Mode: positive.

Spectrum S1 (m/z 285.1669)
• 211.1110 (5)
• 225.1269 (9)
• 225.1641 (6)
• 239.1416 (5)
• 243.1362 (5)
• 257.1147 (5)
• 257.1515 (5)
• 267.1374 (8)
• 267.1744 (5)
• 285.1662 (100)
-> Reads as calcium adduct ion (CaC10H28N3O2Na+). It comes off at 7.1 min.

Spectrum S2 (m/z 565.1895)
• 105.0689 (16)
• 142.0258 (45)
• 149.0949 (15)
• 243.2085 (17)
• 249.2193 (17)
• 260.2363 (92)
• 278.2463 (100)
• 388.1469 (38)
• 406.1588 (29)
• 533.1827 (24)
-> Fragments with one fitting formula: 149.0949 C10H13O+. It comes off at 6.9 min.

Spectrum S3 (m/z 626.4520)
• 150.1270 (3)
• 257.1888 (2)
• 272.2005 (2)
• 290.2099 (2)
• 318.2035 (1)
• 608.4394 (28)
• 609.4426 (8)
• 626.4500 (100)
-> Best ion formula, uncertain: C37H60N3O5+. It comes off at 7.2 min.
Annotated peaks: 150.1270 = C10H16N+; 257.1888 = C18H25O+; 272.2005 = C18H26NO+; 290.2099 = C18H28NO2+; 608.4394 = C37H58N3O4+ (H2O lost); 626.4500 = precursor

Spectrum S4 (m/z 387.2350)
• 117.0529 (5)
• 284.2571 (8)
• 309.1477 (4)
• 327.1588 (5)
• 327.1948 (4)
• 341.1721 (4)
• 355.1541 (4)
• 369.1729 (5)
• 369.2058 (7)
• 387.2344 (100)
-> The ion is C18H36NaO7+. This ion alone may not settle the call. It comes off at 7.3 min.

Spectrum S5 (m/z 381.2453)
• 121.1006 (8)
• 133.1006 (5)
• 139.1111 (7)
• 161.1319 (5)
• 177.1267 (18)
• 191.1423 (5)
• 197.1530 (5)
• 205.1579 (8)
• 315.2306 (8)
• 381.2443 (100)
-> Candidate ion formulas, none certain: C22H37O3S+ (100% of fragment height). Assuming C22H37O3S+: assigned ions: 315.2306 C21H31O2+, 205.1579 C14H21O+, 197.1530 C12H21O2+, 191.1423 C13H19O+, 177.1267 C12H17O+, 161.1319 C12H17+, 139.1111 C9H15O+, 133.1006 C10H13+, 121.1006 C9H13+. It comes off at 6.9 min.

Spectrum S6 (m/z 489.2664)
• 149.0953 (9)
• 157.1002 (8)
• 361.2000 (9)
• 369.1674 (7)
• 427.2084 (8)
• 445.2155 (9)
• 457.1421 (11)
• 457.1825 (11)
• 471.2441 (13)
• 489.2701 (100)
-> Best ion formula, uncertain: C22H42NaO10+. This ion alone may not settle the call. It comes off at 7.0 min.

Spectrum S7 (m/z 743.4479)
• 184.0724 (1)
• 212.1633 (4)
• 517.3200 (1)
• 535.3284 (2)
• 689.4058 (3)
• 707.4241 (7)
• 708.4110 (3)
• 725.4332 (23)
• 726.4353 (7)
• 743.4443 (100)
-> Best ion formula, uncertain: C41H63N2O10+. It comes off at 7.3 min.
Annotated peaks: 212.1633 = C12H22NO2+; 707.4241 = C41H59N2O8+ (2 H2O lost); 725.4332 = C41H61N2O9+ (H2O lost); 743.4443 = precursor

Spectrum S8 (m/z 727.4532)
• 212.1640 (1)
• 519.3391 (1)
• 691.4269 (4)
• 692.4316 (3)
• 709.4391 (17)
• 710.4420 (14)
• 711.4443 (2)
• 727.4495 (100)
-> Ion C41H63N2O9+, likely [M+H]+ of C41H62N2O9; structure open. It comes off at 7.3 min.
Annotated peaks: 212.1640 = C12H22NO2+; 519.3391 = C29H47N2O6+; 691.4269 = C41H59N2O7+ (2 H2O lost); 709.4391 = C41H61N2O8+ (H2O lost); 727.4495 = precursor

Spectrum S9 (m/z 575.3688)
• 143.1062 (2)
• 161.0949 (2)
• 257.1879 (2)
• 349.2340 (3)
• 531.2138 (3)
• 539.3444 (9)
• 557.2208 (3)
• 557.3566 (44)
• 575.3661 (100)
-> Ion C32H51N2O7+, likely [M+H]+ of C32H50N2O7; structure open. A better scan would help confirm this. It comes off at 7.0 min.
Annotated peaks: 143.1062 = C8H15O2+; 161.0949 = C11H13O+; 257.1879 = C18H25O+; 539.3444 = C32H47N2O5+ (2 H2O lost); 557.3566 = C32H49N2O6+ (H2O lost); 575.3661 = precursor

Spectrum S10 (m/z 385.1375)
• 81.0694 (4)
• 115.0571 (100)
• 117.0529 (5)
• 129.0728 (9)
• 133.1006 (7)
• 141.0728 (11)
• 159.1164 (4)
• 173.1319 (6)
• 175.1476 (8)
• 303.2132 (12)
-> Fragments with one fitting formula: 173.1319 C13H17+, 133.1006 C10H13+. It comes off at 7.2 min.

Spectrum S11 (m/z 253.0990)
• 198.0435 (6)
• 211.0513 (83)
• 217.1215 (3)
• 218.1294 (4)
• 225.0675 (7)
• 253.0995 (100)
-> Candidate ion formulas, none certain: C14H18ClO2+ (66% of fragment height). Assuming C14H18ClO2+: assigned ions: 225.0675 C12H14ClO2+, 217.1215 C14H17O2+, 211.0513 C11H12ClO2+. Neutral losses: C3H6 to 211.0513. It comes off at 7.3 min.

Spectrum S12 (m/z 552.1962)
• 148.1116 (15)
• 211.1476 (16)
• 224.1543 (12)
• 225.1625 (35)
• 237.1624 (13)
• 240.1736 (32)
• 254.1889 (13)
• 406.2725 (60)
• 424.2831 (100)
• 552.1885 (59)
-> Fragments with one fitting formula: 148.1116 C10H14N+. It comes off at 7.0 min.

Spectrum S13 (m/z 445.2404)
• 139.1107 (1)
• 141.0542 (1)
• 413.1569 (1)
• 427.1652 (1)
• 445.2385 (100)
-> Ion C20H38NaO9+, likely [M+Na]+ of C20H38O9; structure open. This ion alone may not settle the call. It comes off at 6.9 min.
Annotated peaks: 139.1107 = C9H15O+; 141.0542 = C7H9O3+; 445.2385 = precursor

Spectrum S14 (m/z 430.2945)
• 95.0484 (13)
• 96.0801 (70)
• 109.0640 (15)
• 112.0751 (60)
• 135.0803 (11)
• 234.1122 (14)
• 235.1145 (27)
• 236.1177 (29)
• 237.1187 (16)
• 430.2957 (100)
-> Best ion formula, uncertain: C26H40NO4+. It comes off at 7.0 min.
Annotated peaks: 95.0484 = C6H7O+; 96.0801 = C6H10N+; 109.0640 = C7H9O+; 112.0751 = C6H10NO+; 135.0803 = C9H11O+; 234.1122 = C13H16NO3+; 236.1177 = C17H16O+•; 430.2957 = precursor

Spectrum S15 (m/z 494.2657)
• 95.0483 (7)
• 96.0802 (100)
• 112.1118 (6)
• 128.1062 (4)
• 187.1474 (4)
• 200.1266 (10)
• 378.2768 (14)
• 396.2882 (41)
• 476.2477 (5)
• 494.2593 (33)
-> Candidate ion formulas, none certain: C26H41NO6P+ (82% of fragment height). Neutral losses: H3PO4 to 396.2882. Fragments with one fitting formula: 112.1118 C7H14N+, 96.0802 C6H10N+, 95.0483 C6H7O+. It comes off at 6.8 min.

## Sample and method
Source given for the study: environmental samples
MS platform: LTQ Orbitrap Elite
Preparation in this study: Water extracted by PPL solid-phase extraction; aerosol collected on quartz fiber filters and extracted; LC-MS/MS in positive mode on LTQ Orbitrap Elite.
Latitude and longitude as deposited: 32.87 N, 117.26 W
Material: seawater or river water
Extract: PPL solid-phase extraction
Setting: surf zone
Method: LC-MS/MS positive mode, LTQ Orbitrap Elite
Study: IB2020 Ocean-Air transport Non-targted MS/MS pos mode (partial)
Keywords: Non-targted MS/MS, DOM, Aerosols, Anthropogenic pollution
